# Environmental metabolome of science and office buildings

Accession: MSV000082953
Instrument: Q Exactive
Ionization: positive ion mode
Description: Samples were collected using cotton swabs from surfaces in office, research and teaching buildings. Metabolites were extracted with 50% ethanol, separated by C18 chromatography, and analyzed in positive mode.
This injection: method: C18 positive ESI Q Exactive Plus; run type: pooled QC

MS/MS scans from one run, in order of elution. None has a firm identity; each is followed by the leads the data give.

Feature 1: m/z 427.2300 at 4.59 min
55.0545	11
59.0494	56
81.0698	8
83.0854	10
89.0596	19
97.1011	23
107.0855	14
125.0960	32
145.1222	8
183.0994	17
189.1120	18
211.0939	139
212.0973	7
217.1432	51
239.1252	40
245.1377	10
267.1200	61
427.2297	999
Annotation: Ion formula probably C20H36NaO8+.
Peaks: 55.0545 = C4H7+ | 59.0494 = C3H7O+ | 81.0698 = C6H9+ | 83.0854 = C6H11+ | 89.0596 = C4H9O2+ | 97.1011 = C7H13+ | 107.0855 = C8H11+ | 125.0960 = C8H13O+ | 145.1222 = C8H17O2+ | 183.0994 = C8H16NaO3+ | 189.1120 = C9H17O4+ | 211.0939 = C9H16NaO4+ | 217.1432 = C11H21O4+ | 239.1252 = C11H20NaO4+ | 245.1377 = C12H21O5+ | 267.1200 = C12H20NaO5+ | 427.2297 = C20H36NaO8+ (precursor)

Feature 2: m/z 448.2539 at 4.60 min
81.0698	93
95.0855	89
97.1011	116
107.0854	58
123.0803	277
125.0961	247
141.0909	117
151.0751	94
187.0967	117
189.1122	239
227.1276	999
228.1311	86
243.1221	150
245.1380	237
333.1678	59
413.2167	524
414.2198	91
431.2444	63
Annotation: Ion formula probably C21H38NO9+.
Peaks: 81.0698 = C6H9+ | 95.0855 = C7H11+ | 97.1011 = C7H13+ | 107.0854 = C8H11+ | 123.0803 = C8H11O+ | 125.0961 = C8H13O+ | 141.0909 = C8H13O2+ | 151.0751 = C9H11O2+ | 187.0967 = C9H15O4+ | 189.1122 = C9H17O4+ | 227.1276 = C12H19O4+ | 243.1221 = C12H19O5+ | 245.1380 = C12H21O5+ | 413.2167 = C21H33O8+

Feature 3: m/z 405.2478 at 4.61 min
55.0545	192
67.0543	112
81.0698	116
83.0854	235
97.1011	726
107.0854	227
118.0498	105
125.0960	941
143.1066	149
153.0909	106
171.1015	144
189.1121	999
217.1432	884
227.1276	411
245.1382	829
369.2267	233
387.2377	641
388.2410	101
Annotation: Ion formula probably C20H37O8+.
Peaks: 55.0545 = C4H7+ | 67.0543 = C5H7+ | 81.0698 = C6H9+ | 83.0854 = C6H11+ | 97.1011 = C7H13+ | 107.0854 = C8H11+ | 125.0960 = C8H13O+ | 143.1066 = C8H15O2+ | 153.0909 = C9H13O2+ | 171.1015 = C9H15O3+ | 189.1121 = C9H17O4+ | 217.1432 = C11H21O4+ | 227.1276 = C12H19O4+ | 245.1382 = C12H21O5+ | 369.2267 = C20H33O6+ | 387.2377 = C20H35O7+

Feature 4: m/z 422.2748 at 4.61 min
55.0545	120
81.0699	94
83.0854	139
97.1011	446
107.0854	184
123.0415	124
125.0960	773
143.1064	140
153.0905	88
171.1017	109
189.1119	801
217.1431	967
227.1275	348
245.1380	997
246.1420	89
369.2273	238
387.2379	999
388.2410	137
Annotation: Ion formula probably C20H40NO8+.
Peaks: 55.0545 = C4H7+ | 81.0699 = C6H9+ | 83.0854 = C6H11+ | 97.1011 = C7H13+ | 107.0854 = C8H11+ | 125.0960 = C8H13O+ | 143.1064 = C8H15O2+ | 153.0905 = C9H13O2+ | 171.1017 = C9H15O3+ | 189.1119 = C9H17O4+ | 217.1431 = C11H21O4+ | 227.1275 = C12H19O4+ | 245.1380 = C12H21O5+ | 369.2273 = C20H33O6+ | 387.2379 = C20H35O7+

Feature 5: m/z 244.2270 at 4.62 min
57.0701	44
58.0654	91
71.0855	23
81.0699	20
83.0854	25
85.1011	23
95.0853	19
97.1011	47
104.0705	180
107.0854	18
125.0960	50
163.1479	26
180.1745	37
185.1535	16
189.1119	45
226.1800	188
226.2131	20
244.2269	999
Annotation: C14H30NO2+; most likely C14H29NO2 as [M+H]+. No structure assigned. Confidence 0.80.
Peaks: 57.0701 = C4H9+ | 58.0654 = C3H8N+ | 71.0855 = C5H11+ | 81.0699 = C6H9+ | 83.0854 = C6H11+ | 85.1011 = C6H13+ | 95.0853 = C7H11+ | 97.1011 = C7H13+ | 104.0705 = C4H10NO2+ | 107.0854 = C8H11+ | 125.0960 = C8H13O+ | 163.1479 = C12H19+ | 180.1745 = C12H22N+ | 185.1535 = C11H21O2+ | 244.2269 = C14H30NO2+ (precursor)

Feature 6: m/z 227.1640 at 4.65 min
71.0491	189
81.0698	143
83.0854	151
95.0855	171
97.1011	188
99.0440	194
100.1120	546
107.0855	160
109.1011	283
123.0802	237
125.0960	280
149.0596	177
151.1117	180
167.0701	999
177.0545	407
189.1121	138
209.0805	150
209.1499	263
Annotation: C13H23O3+; most likely C13H22O3 as [M+H]+. No structure assigned. Confidence 0.94.
Peaks: 71.0491 = C4H7O+ | 81.0698 = C6H9+ | 83.0854 = C6H11+ | 95.0855 = C7H11+ | 97.1011 = C7H13+ | 99.0440 = C5H7O2+ | 107.0855 = C8H11+ | 109.1011 = C8H13+ | 123.0802 = C8H11O+ | 125.0960 = C8H13O+ | 151.1117 = C10H15O+

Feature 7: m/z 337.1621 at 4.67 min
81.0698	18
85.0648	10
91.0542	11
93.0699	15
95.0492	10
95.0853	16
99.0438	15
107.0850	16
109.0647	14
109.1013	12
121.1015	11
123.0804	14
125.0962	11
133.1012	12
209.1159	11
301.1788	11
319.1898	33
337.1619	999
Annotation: C16H26NaO6+; most likely C16H26O6 as [M+Na]+. No structure assigned. Confidence 0.78.
Peaks: 81.0698 = C6H9+ | 85.0648 = C5H9O+ | 91.0542 = C7H7+ | 93.0699 = C7H9+ | 95.0492 = C6H7O+ | 95.0853 = C7H11+ | 99.0438 = C5H7O2+ | 107.0850 = C8H11+ | 109.0647 = C7H9O+ | 109.1013 = C8H13+ | 121.1015 = C9H13+ | 123.0804 = C8H11O+ | 125.0962 = C8H13O+ | 133.1012 = C10H13+ | 337.1619 = C16H26NaO6+ (precursor)

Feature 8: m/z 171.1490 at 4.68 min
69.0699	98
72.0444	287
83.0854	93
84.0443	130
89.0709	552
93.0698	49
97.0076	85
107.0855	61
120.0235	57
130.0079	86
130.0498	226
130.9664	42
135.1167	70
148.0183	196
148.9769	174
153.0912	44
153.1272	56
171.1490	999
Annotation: C9H19N2O+; most likely C9H18N2O as [M+H]+. No structure assigned. Confidence 0.89.
Peaks: 69.0699 = C5H9+ | 72.0444 = C3H6NO+ | 83.0854 = C6H11+ | 84.0443 = C4H6NO+ | 89.0709 = C3H9N2O+ | 93.0698 = C7H9+ | 107.0855 = C8H11+ | 171.1490 = C9H19N2O+ (precursor)
Structure candidates for C9H18N2O [M+H]+, most likely first: 3-Cyclohexyl-1,1-dimethylurea, CN(C)C(=O)NC1CCCCC1 (14%) | something else (86%)

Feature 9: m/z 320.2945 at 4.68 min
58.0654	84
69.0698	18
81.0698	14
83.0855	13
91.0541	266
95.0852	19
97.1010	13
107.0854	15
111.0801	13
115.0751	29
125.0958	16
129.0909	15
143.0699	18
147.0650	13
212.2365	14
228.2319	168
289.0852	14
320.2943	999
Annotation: C21H38NO+; most likely C21H38NO as [M]+. No structure assigned. Confidence 0.88.
Peaks: 58.0654 = C3H8N+ | 69.0698 = C5H9+ | 81.0698 = C6H9+ | 83.0855 = C6H11+ | 91.0541 = C7H7+ | 95.0852 = C7H11+ | 97.1010 = C7H13+ | 107.0854 = C8H11+ | 111.0801 = C7H11O+ | 125.0958 = C8H13O+ | 212.2365 = C14H30N+ | 228.2319 = C14H30NO+ | 320.2943 = C21H38NO+ (precursor)
Structure candidates for C21H38NO [M]+, most likely first: benzyl-(12-hydroxydodecyl)-dimethylazanium, C[N+](C)(CCCCCCCCCCCCO)Cc1ccccc1 (30%) | benzyl-(2-hydroxydodecyl)-dimethylazanium, CCCCCCCCCCC(O)C[N+](C)(C)Cc1ccccc1 (11%) | something else (59%)

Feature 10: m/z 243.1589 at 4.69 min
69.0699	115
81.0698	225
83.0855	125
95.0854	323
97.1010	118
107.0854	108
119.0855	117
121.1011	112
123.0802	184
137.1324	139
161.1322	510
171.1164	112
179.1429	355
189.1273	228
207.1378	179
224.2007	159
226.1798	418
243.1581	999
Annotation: Tentatively the lipid FA 13:2;O2 (C13H22O4, [M+H]+). Confidence 0.64.
Peaks: 69.0699 = C5H9+ | 81.0698 = C6H9+ | 83.0855 = C6H11+ | 95.0854 = C7H11+ | 97.1010 = C7H13+ | 107.0854 = C8H11+ | 119.0855 = C9H11+ | 121.1011 = C9H13+ | 123.0802 = C8H11O+ | 137.1324 = C10H17+ | 161.1322 = C12H17+ | 171.1164 = C13H15+ | 179.1429 = C12H19O+ | 189.1273 = C13H17O+ | 207.1378 = C13H19O2+ | 243.1581 = C13H23O4+ (precursor)

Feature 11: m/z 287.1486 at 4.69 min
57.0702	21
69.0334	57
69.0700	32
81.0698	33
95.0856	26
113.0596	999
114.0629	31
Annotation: Tentatively C=C(C)C(=O)OCCOCCOCCOC(=O)C(=C)C (C14H22O6, [M+H]+). Confidence 0.66.
Peaks: 69.0334 = C4H5O+ | 113.0596 = C6H9O2+
Structure candidates for C14H22O6 [M+H]+, most likely first: C=C(C)C(=O)OCCOCCOCCOC(=O)C(=C)C (66%) | something else (34%)

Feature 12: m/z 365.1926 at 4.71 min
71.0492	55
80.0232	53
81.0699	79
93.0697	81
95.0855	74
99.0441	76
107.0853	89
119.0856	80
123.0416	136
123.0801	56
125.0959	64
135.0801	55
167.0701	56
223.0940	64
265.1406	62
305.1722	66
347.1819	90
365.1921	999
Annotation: Ion formula probably C18H30NaO6+. This scan alone may not settle the call. Confidence 0.78.
Peaks: 71.0492 = C4H7O+ | 81.0699 = C6H9+ | 93.0697 = C7H9+ | 95.0855 = C7H11+ | 99.0441 = C5H7O2+ | 107.0853 = C8H11+ | 119.0856 = C9H11+ | 123.0416 = C5H8NaO2+ | 123.0801 = C8H11O+ | 125.0959 = C8H13O+ | 135.0801 = C9H11O+ | 167.0701 = C9H11O3+ | 223.0940 = C10H16NaO4+ | 265.1406 = C13H22NaO4+ | 305.1722 = C16H26NaO4+ | 347.1819 = C18H28NaO5+ | 365.1921 = C18H30NaO6+ (precursor)

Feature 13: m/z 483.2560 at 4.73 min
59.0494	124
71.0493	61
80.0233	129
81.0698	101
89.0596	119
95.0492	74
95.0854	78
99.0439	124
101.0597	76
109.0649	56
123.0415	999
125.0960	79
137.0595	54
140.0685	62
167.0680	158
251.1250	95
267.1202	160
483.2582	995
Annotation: Ion formula probably C23H40NaO9+. Confidence 0.59.
Peaks: 59.0494 = C3H7O+ | 71.0493 = C4H7O+ | 81.0698 = C6H9+ | 89.0596 = C4H9O2+ | 95.0492 = C6H7O+ | 95.0854 = C7H11+ | 99.0439 = C5H7O2+ | 101.0597 = C5H9O2+ | 109.0649 = C7H9O+ | 123.0415 = C5H8NaO2+ | 125.0960 = C8H13O+ | 137.0595 = C8H9O2+ | 167.0680 = C7H12NaO3+ | 251.1250 = C12H20NaO4+ | 267.1202 = C12H20NaO5+ | 483.2582 = C23H40NaO9+ (precursor)

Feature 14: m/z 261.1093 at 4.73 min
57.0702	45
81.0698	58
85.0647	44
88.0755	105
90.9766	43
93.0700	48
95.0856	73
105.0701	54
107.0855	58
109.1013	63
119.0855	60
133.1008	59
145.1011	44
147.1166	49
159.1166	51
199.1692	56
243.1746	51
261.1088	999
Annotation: C13H18NaO4+; most likely C13H18O4 as [M+Na]+. No structure assigned. This scan alone may not settle the call. Confidence 0.76.
Peaks: 57.0702 = C4H9+ | 81.0698 = C6H9+ | 85.0647 = C5H9O+ | 93.0700 = C7H9+ | 95.0856 = C7H11+ | 105.0701 = C8H9+ | 107.0855 = C8H11+ | 109.1013 = C8H13+ | 119.0855 = C9H11+ | 133.1008 = C10H13+ | 145.1011 = C11H13+ | 147.1166 = C11H15+ | 159.1166 = C12H15+ | 261.1088 = C13H18NaO4+ (precursor)

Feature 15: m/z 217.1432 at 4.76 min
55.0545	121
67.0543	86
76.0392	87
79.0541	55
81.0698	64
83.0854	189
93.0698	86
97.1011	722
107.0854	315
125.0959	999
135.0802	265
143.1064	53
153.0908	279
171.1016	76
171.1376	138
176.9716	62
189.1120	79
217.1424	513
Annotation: Tentatively Dimethyl azelate, COC(=O)CCCCCCCC(=O)OC (C11H20O4, [M+H]+). Confidence 0.68.
Peaks: 55.0545 = C4H7+ | 67.0543 = C5H7+ | 79.0541 = C6H7+ | 81.0698 = C6H9+ | 83.0854 = C6H11+ | 93.0698 = C7H9+ | 97.1011 = C7H13+ | 107.0854 = C8H11+ | 125.0959 = C8H13O+ | 135.0802 = C9H11O+ | 143.1064 = C8H15O2+ | 153.0908 = C9H13O2+ | 171.1016 = C9H15O3+ | 171.1376 = C10H19O2+ | 189.1120 = C9H17O4+ | 217.1424 = C11H21O4+ (precursor)
Structure candidates for C11H20O4 [M+H]+, most likely first: Dimethyl azelate, COC(=O)CCCCCCCC(=O)OC (68%) | 10-Methoxy-10-oxodecanoic acid, COC(=O)CCCCCCCCC(=O)O (4%) | something else (28%)
